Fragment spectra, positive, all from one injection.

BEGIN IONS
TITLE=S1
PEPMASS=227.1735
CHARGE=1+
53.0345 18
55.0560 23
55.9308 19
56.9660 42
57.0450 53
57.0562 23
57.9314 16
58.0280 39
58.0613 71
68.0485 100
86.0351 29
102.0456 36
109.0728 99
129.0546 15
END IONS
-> Ion formula probably C12H23N2O2+. A better scan would help confirm this. Much of the strong signal is not assigned to this ion. It comes off at 1.4 min.

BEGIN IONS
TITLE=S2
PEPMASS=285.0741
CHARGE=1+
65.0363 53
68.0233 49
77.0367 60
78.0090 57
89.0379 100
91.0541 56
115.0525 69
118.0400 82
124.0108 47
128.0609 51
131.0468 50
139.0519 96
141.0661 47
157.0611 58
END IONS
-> Ion formula C16H13O5+; adduct and structure open. A better scan would help confirm this. Much of the strong signal is not assigned to this ion. It comes off at 1.5 min.

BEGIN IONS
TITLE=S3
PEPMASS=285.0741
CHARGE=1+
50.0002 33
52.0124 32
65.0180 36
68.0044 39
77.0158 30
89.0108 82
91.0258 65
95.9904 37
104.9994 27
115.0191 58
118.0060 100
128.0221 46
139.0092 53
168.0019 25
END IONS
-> Ion formula C16H13O5+; adduct and structure open. A better scan would help confirm this. Much of the strong signal is not assigned to this ion. It comes off at 1.5 min.

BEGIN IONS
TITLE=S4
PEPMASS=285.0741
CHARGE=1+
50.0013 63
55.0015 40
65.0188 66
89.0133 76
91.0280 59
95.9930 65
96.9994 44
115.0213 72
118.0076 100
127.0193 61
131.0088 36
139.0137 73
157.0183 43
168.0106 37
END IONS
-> Ion formula probably C16H13O5+. A better scan would help confirm this. Much of the strong signal is not assigned to this ion. It comes off at 1.5 min.

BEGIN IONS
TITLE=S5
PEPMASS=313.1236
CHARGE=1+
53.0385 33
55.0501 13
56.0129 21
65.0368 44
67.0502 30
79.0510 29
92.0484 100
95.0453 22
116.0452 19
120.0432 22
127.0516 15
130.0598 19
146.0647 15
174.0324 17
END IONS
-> Low-mass fragments fit 56.0129 C2H2NO+, 53.0385 C4H5+. No confident formula. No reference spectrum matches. It comes off at 1.6 min.

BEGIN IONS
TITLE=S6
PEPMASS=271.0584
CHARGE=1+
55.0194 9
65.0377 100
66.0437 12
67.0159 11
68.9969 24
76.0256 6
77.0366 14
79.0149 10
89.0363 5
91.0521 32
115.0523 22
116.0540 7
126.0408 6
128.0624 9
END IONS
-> Ion formula C15H11O5+; adduct and structure open. A better scan would help confirm this. Confidence 0.97. It comes off at 1.7 min.
Annotated peaks: m/z 65.0377 C5H5+; m/z 68.9969 C3HO2+; m/z 115.0523 C9H7+ loss of C6H4O5

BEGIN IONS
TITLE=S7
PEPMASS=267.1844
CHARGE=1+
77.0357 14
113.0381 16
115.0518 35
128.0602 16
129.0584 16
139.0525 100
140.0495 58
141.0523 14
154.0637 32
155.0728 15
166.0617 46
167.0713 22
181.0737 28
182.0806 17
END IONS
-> Probably not a sample metabolite as such: calcium adduct ion, CaC14H29NO+. Confidence 0.55. It comes off at 1.7 min.

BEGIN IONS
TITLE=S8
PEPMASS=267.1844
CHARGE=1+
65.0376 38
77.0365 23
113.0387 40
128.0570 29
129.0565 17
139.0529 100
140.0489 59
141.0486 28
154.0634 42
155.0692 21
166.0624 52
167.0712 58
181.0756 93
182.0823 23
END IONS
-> Probably not a sample metabolite as such: calcium adduct ion, CaC14H29NO+. Confidence 0.55. It comes off at 1.7 min.

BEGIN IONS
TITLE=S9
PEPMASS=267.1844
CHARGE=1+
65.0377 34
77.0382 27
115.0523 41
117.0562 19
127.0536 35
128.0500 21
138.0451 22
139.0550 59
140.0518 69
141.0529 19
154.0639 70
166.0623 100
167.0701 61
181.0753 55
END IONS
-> Probably not a sample metabolite as such: calcium adduct ion, CaC14H29NO+. Confidence 0.55. It comes off at 1.7 min.

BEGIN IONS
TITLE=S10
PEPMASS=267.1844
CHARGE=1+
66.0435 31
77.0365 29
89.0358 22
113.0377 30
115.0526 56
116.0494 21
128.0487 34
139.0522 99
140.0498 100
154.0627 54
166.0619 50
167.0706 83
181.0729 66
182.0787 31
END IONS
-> Probably not a sample metabolite as such: calcium adduct ion, CaC14H29NO+. Confidence 0.55. It comes off at 1.7 min.

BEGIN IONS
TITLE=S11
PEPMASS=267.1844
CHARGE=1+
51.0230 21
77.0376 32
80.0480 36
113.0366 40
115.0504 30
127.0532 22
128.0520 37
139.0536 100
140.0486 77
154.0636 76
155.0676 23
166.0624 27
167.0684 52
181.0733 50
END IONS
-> Probably not a sample metabolite as such: calcium adduct ion, CaC14H29NO+. Confidence 0.55. It comes off at 1.7 min.

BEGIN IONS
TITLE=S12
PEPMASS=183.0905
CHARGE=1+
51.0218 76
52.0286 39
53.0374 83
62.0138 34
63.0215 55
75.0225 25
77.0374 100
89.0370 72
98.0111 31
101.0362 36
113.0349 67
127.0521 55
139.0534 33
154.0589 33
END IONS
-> C12H11N2+; most likely C12H10N2 as [M+H]+. No structure assigned. It comes off at 1.7 min.

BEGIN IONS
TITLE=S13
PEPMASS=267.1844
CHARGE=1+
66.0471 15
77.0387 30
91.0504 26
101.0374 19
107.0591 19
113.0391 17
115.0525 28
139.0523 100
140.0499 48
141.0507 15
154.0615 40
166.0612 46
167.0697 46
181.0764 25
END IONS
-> Probably not a sample metabolite as such: calcium adduct ion, CaC14H29NO+. Confidence 0.55. It comes off at 1.7 min.

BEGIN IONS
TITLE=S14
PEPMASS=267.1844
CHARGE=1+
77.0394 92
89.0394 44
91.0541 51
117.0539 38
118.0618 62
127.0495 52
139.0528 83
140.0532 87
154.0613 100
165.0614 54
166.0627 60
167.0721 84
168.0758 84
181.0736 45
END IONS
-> Ion formula probably C18H23N2+. A better scan would help confirm this. Much of the strong signal is not assigned to this ion. It comes off at 1.7 min.

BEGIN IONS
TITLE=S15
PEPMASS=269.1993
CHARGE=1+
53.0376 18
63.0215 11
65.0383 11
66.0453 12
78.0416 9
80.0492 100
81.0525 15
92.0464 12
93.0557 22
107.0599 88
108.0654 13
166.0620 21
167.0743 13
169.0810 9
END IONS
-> [M+H]+ of C18H24N2, probably 6PPD, CC(C)CC(C)Nc1ccc(Nc2ccccc2)cc1. Class: Organonitrogen compounds. Confidence 0.87. It comes off at 1.8 min.
Ranked candidates for C18H24N2 [M+H]+: 6PPD, CC(C)CC(C)Nc1ccc(Nc2ccccc2)cc1 87%; 4-N-hexan-2-yl-1-N-phenylbenzene-1,4-diamine, CCCCC(C)Nc1ccc(Nc2ccccc2)cc1 4%; not listed 9%
Annotated peaks: m/z 53.0376 C4H5+; m/z 63.0215 C5H3+; m/z 65.0383 C5H5+; m/z 80.0492 C5H6N+ loss of C13H19N; m/z 107.0599 C6H7N2+ loss of C12H18

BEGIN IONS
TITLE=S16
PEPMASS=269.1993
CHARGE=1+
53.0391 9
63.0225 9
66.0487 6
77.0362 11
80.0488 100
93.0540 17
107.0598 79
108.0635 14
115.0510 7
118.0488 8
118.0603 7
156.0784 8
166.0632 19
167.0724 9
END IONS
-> C18H25N2+; most likely C18H24N2 as [M+H]+. No structure assigned. A better scan would help confirm this. Confidence 0.93. It comes off at 1.8 min.
Ranked candidates for C18H24N2 [M+H]+: 6PPD, CC(C)CC(C)Nc1ccc(Nc2ccccc2)cc1 22%; 4-N-hexan-2-yl-1-N-phenylbenzene-1,4-diamine, CCCCC(C)Nc1ccc(Nc2ccccc2)cc1 11%; not listed 67%
Annotated peaks: m/z 53.0391 C4H5+; m/z 63.0225 C5H3+; m/z 80.0488 C5H6N+ loss of C13H19N; m/z 107.0598 C6H7N2+ loss of C12H18

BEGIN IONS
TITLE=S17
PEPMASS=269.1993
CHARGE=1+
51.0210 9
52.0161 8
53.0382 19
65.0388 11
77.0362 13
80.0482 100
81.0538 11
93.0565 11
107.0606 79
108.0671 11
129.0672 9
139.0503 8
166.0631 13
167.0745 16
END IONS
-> [M+H]+ of C18H24N2, probably 6PPD, CC(C)CC(C)Nc1ccc(Nc2ccccc2)cc1. Class: Organonitrogen compounds. Confidence 0.87. It comes off at 1.8 min.
Ranked candidates for C18H24N2 [M+H]+: 6PPD, CC(C)CC(C)Nc1ccc(Nc2ccccc2)cc1 87%; 4-N-hexan-2-yl-1-N-phenylbenzene-1,4-diamine, CCCCC(C)Nc1ccc(Nc2ccccc2)cc1 4%; not listed 9%
Annotated peaks: m/z 53.0382 C4H5+; m/z 65.0388 C5H5+; m/z 80.0482 C5H6N+ loss of C13H19N; m/z 107.0606 C6H7N2+ loss of C12H18

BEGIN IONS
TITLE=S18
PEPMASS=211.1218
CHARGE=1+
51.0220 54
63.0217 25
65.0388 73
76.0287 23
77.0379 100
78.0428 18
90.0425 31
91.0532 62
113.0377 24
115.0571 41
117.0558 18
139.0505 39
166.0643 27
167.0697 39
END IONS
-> C14H15N2+; most likely C14H14N2 as [M+H]+. No structure assigned. Confidence 0.86. It comes off at 1.8 min.
Ranked candidates for C14H14N2 [M+H]+: N,N-diphenylaziridin-1-amine, c1ccc(N(c2ccccc2)N2CC2)cc1 7%; 2-ethenyl-1,1-diphenylhydrazine, C=CNN(c1ccccc1)c1ccccc1 5%; not listed 88%
Annotated peaks: m/z 51.0220 C4H3+ loss of C10H12N2; m/z 63.0217 C5H3+ loss of C9H12N2; m/z 65.0388 C5H5+ loss of C9H10N2; m/z 77.0379 C6H5+ loss of C8H10N2; m/z 91.0532 C7H7+ loss of C7H8N2; m/z 113.0377 C9H5+ loss of C5H10N2; m/z 166.0643 C12H8N+ loss of C2H7N

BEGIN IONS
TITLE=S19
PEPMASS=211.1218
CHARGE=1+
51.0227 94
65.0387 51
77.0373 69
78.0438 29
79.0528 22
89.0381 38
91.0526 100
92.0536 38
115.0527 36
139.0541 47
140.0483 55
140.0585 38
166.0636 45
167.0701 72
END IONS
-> C14H15N2+; most likely C14H14N2 as [M+H]+. No structure assigned. Confidence 0.86. It comes off at 1.8 min.
Ranked candidates for C14H14N2 [M+H]+: N,N-diphenylaziridin-1-amine, c1ccc(N(c2ccccc2)N2CC2)cc1 7%; 2-ethenyl-1,1-diphenylhydrazine, C=CNN(c1ccccc1)c1ccccc1 5%; not listed 88%
Annotated peaks: m/z 51.0227 C4H3+ loss of C10H12N2; m/z 65.0387 C5H5+ loss of C9H10N2; m/z 77.0373 C6H5+ loss of C8H10N2; m/z 79.0528 C6H7+ loss of C8H8N2; m/z 89.0381 C7H5+ loss of C7H10N2; m/z 91.0526 C7H7+ loss of C7H8N2; m/z 115.0527 C9H7+ loss of C5H8N2; m/z 139.0541 C11H7+ loss of C3H8N2; m/z 140.0483 C10H6N+ loss of C4H9N; m/z 166.0636 C12H8N+ loss of C2H7N

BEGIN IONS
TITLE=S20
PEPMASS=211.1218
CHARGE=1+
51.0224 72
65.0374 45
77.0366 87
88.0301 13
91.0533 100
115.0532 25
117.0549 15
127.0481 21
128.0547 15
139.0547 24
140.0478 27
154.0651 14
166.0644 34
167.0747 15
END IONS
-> C14H15N2+; most likely C14H14N2 as [M+H]+. No structure assigned. Confidence 0.87. It comes off at 1.9 min.
Ranked candidates for C14H14N2 [M+H]+: N,N-diphenylaziridin-1-amine, c1ccc(N(c2ccccc2)N2CC2)cc1 7%; 2-ethenyl-1,1-diphenylhydrazine, C=CNN(c1ccccc1)c1ccccc1 5%; not listed 88%
Annotated peaks: m/z 51.0224 C4H3+ loss of C10H12N2; m/z 65.0374 C5H5+ loss of C9H10N2; m/z 91.0533 C7H7+ loss of C7H8N2; m/z 115.0532 C9H7+ loss of C5H8N2; m/z 139.0547 C11H7+ loss of C3H8N2; m/z 140.0478 C10H6N+ loss of C4H9N; m/z 154.0651 C11H8N+ loss of C3H7N; m/z 166.0644 C12H8N+ loss of C2H7N

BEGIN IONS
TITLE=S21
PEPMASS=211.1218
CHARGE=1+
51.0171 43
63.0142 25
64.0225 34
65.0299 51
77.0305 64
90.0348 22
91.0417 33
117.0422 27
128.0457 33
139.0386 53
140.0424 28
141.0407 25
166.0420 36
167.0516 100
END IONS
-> Ion formula probably C14H15N2+. A better scan would help confirm this. Much of the strong signal is not assigned to this ion. It comes off at 1.9 min.

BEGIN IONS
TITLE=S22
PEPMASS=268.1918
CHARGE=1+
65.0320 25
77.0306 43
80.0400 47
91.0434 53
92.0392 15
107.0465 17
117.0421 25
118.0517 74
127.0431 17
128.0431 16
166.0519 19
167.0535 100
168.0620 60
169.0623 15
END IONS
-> No confident formula. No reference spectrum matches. It comes off at 1.9 min.

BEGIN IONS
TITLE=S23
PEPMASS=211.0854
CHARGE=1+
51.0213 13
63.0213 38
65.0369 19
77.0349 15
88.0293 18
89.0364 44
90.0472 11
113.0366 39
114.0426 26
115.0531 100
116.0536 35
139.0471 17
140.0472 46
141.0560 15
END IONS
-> C13H11N2O+; most likely C13H10N2O as [M+H]+. No structure assigned. Confidence 0.86. It comes off at 1.9 min.
Annotated peaks: m/z 51.0213 C4H3+ loss of C9H8N2O; m/z 63.0213 C5H3+ loss of C8H8N2O; m/z 65.0369 C5H5+ loss of C8H6N2O; m/z 113.0366 C9H5+ loss of C4H6N2O; m/z 115.0531 C9H7+ loss of C4H4N2O

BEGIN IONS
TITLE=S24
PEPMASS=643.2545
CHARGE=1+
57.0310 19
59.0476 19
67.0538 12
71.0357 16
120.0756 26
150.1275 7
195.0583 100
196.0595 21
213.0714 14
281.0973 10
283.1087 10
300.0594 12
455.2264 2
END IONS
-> Low-mass fragments fit 150.1275 C10H16N+, 59.0476 C3H7O+. No confident formula. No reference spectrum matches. It comes off at 1.9 min.

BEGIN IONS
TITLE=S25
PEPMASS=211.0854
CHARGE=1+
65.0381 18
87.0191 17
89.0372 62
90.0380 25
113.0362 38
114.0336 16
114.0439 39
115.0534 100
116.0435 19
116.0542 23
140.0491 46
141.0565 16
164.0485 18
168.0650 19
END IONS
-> C13H11N2O+; most likely C13H10N2O as [M+H]+. No structure assigned. Confidence 0.83. It comes off at 1.9 min.
Annotated peaks: m/z 65.0381 C5H5+ loss of C8H6N2O; m/z 89.0372 C7H5+ loss of C6H6N2O; m/z 115.0534 C9H7+ loss of C4H4N2O; m/z 140.0491 C10H6N+ loss of C3H5NO

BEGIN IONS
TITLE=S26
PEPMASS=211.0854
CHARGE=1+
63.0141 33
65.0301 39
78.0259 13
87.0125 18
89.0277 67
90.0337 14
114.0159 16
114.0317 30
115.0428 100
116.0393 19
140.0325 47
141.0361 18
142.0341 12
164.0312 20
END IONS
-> Ion formula probably C13H11N2O+. A better scan would help confirm this. Much of the strong signal is not assigned to this ion. It comes off at 1.9 min.

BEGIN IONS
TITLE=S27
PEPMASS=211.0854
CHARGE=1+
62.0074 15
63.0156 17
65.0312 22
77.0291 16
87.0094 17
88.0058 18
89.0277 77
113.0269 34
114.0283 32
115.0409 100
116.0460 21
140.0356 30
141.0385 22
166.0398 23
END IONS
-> Ion formula probably C13H11N2O+. A better scan would help confirm this. Much of the strong signal is not assigned to this ion. It comes off at 1.9 min.

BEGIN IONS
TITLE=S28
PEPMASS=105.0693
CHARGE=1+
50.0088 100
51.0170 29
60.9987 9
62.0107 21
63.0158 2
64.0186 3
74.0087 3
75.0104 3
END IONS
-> Ion formula C8H9+; adduct and structure open. Much of the strong signal is not assigned to this ion. It comes off at 1.9 min.

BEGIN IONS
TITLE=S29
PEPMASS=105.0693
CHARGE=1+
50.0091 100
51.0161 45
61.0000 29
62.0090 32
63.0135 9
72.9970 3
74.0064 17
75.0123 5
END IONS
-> Ion formula C8H9+; adduct and structure open. Much of the strong signal is not assigned to this ion. It comes off at 1.9 min.

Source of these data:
Organism: Antarctic bacteria
Mass spectrometer: Agilent QTOF
Medium: IMA
Study: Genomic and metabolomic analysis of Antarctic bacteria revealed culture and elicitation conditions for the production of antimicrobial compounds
